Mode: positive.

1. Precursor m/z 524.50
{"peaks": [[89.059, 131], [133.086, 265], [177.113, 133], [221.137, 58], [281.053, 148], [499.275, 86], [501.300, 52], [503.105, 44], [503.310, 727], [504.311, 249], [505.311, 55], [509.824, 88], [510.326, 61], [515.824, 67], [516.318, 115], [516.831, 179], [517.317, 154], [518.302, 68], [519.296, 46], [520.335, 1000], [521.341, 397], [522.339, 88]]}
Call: Likely siloxane background ion. This scan alone may not settle the call. tR 8.3 min.

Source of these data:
Sample origin: Homo sapiens
Acquired on: TripleTOF 5600+
Sample: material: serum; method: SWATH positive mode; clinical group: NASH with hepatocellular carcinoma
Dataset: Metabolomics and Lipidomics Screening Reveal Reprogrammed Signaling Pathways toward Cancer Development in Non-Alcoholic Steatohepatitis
Tags: NASH, HCC, Cancer, Metabolomics
